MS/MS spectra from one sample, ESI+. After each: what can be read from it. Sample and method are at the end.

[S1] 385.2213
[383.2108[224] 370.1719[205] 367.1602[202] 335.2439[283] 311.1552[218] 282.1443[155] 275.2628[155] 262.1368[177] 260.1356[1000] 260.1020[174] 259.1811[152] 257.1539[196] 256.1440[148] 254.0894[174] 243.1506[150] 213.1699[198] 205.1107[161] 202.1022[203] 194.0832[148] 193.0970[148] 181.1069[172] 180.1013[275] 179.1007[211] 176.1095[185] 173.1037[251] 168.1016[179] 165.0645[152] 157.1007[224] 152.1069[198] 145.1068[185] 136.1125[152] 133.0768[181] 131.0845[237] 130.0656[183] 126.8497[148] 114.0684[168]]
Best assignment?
By mass alone: 157.1007 C12H13+, 145.1068 C5H13N4O+, 136.1125 C9H14N+, 130.0656 C9H8N+. Often a marker: 130.0656 (indole methylene); isomers are possible. It comes off at 5.9 min.

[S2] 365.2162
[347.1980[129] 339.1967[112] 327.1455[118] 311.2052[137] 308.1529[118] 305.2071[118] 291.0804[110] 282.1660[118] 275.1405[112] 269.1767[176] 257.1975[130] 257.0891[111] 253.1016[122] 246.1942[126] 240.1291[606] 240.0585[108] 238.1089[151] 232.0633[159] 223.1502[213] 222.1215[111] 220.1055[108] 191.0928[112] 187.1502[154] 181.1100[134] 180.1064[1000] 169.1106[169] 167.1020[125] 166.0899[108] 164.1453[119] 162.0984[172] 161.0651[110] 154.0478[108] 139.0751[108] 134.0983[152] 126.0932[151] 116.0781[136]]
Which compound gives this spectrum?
Unknown. It comes off at 5.5 min.

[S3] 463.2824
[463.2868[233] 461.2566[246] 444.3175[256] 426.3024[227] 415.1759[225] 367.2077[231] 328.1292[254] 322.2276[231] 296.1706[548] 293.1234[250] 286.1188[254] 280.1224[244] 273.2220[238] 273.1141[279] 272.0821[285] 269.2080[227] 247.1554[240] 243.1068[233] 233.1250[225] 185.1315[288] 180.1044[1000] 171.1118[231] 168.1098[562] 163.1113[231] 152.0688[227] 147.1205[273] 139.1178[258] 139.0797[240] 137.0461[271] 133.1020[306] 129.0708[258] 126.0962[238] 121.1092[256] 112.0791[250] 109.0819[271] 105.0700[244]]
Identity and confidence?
By mass alone: 133.1020 C10H13+, 129.0708 C10H9+, 105.0700 C8H9+. It comes off at 5.8 min.

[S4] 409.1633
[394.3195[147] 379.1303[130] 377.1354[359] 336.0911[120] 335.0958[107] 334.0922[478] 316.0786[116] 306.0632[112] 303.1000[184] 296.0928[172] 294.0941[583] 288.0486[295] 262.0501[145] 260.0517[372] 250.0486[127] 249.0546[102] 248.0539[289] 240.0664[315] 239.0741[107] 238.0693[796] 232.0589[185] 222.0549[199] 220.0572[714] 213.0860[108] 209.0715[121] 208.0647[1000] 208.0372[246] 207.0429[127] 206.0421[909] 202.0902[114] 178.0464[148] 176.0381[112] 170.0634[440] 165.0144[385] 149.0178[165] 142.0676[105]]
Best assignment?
Candidate ion formulas, none certain: C16H29N2O8S+ (96% of fragment height). Mass differences fit CH4O to 377.1354. It comes off at 6.0 min.

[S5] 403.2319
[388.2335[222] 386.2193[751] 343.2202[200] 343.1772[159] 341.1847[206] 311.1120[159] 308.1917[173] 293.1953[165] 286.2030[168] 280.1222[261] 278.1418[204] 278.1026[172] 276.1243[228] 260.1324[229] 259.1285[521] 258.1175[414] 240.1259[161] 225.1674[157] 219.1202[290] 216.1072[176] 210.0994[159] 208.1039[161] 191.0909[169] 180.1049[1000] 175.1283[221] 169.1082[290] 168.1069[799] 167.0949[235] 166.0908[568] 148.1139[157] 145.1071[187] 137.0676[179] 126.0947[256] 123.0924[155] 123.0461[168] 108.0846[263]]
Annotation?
By mass alone: 145.1071 C5H13N4O+, 123.0924 C7H11N2+. It comes off at 5.6 min.

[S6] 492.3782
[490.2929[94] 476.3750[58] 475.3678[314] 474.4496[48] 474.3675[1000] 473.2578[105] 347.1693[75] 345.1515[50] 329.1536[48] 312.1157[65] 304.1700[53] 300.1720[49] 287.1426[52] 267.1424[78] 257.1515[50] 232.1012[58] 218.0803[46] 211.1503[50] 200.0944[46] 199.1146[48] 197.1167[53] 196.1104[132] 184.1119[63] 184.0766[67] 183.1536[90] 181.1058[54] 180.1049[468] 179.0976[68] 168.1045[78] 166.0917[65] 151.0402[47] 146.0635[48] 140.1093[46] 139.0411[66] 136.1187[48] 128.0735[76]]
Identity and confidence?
Ion formula probably C28H50N3O4+. (p = 0.57). It comes off at 5.2 min.
Fragment ions: m/z 184.0766 C12H10NO+; m/z 184.1119 C13H14N+; m/z 196.1104 C14H14N+; m/z 218.0803 C12H12NO3+; m/z 474.3675 C28H48N3O3+ loss of H2O

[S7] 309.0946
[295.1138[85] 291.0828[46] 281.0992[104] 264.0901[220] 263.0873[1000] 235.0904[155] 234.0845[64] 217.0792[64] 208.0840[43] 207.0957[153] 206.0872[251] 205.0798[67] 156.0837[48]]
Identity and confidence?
Mass differences fit CO to 281.0992, CH2O2 to 263.0873. It comes off at 5.2 min.

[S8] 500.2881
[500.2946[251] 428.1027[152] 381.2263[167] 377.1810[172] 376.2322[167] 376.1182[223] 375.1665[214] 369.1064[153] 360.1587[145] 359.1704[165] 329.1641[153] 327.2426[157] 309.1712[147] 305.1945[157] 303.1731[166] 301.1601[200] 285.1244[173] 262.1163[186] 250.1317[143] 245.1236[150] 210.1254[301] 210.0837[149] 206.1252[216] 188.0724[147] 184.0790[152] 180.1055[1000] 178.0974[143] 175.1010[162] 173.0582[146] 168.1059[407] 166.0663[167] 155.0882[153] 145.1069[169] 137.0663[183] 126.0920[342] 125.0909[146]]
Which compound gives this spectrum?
By mass alone: 145.1069 C5H13N4O+, 126.0920 C7H12NO+. It comes off at 5.5 min.

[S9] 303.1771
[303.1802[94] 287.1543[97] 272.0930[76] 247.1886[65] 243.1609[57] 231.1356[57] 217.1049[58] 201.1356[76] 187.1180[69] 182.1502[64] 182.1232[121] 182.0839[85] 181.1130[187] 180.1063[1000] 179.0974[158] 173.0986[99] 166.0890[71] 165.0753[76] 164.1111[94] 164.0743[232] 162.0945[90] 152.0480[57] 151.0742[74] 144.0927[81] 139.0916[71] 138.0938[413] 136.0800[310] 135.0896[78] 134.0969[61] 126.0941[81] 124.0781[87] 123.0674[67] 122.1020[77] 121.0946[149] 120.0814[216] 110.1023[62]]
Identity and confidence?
By mass alone: 134.0969 C9H12N+. It comes off at 6.0 min.

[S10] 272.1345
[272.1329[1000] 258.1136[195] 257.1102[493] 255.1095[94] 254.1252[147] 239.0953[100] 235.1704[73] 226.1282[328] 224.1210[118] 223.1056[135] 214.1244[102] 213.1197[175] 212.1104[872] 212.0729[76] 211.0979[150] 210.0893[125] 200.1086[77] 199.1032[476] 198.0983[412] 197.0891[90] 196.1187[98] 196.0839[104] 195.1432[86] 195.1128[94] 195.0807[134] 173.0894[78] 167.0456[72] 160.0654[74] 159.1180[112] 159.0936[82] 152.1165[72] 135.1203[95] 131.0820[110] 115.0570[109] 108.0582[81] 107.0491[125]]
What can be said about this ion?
Mass differences fit H2O to 254.1252, CH2O2 to 226.1282. It comes off at 5.9 min.

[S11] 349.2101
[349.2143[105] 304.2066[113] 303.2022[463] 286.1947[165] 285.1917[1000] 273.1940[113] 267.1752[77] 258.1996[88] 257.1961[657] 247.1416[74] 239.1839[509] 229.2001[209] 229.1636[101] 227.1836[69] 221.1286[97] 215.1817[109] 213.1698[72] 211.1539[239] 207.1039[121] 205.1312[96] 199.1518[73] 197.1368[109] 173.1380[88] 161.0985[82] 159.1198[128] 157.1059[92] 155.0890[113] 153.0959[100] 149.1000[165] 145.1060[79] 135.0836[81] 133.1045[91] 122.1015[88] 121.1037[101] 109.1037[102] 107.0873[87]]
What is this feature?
Mass differences fit CH2O2 to 303.2022, CH2O2 + H2O to 285.1917. By mass alone: 173.1380 C7H17N4O+. It comes off at 5.5 min.

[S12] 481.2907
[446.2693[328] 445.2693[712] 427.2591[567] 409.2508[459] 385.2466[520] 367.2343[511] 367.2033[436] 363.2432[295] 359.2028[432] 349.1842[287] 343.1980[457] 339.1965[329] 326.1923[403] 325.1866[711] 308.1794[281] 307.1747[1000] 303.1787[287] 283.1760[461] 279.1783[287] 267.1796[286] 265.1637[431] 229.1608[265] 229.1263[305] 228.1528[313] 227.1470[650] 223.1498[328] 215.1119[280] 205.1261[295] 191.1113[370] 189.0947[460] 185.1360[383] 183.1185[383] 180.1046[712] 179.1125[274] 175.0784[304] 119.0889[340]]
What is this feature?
Ion formula probably C28H42NaO5+. Another ion of the same compound would help confirm this. Much of the strong signal is not assigned to this ion. It comes off at 5.3 min.

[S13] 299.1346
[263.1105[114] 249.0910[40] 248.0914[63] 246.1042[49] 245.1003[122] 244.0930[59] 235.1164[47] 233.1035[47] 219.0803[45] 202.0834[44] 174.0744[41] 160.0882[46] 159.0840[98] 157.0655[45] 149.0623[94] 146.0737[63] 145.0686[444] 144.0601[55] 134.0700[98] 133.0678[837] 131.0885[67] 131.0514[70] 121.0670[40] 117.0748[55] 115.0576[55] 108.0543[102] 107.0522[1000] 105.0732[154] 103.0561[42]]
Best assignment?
Ion formula probably C12H19N4O5+. Possibly formed in the source. Much of the strong signal is not assigned to this ion. It comes off at 6.0 min.

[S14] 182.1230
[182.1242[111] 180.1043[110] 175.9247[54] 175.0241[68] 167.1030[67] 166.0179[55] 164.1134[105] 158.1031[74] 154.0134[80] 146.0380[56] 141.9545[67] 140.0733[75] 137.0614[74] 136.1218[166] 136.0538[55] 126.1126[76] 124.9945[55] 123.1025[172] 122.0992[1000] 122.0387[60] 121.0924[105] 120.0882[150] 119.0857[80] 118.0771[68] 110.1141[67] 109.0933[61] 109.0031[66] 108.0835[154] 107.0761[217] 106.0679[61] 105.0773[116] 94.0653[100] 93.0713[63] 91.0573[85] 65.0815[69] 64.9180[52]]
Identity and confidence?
Mass differences fit H2O to 164.1134. It comes off at 5.7 min.

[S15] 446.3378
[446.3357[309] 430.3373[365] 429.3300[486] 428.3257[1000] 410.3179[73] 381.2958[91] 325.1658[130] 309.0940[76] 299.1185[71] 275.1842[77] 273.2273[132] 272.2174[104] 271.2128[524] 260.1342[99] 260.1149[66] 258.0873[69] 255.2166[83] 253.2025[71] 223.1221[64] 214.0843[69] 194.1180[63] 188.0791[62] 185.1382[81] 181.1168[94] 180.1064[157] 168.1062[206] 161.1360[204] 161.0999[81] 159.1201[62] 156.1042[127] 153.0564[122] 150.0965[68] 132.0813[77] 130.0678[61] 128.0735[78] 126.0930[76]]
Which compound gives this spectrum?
Ion formula probably C26H44N3O3+. It comes off at 5.8 min.

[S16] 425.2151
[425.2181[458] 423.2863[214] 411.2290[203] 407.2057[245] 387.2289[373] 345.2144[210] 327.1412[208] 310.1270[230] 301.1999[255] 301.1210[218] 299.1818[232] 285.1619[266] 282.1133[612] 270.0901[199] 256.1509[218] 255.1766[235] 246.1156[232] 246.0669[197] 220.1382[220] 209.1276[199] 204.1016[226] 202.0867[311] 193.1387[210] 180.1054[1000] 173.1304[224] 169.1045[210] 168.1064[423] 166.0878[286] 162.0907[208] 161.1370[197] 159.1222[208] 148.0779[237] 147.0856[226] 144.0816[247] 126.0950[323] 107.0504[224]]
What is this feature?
Mass differences fit H2O to 407.2057. By mass alone: 144.0816 C10H10N+. It comes off at 5.8 min.

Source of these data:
Listed for the study as a whole: Homo sapiens, Rattus norvegicus
MS platform: maXis
Preparation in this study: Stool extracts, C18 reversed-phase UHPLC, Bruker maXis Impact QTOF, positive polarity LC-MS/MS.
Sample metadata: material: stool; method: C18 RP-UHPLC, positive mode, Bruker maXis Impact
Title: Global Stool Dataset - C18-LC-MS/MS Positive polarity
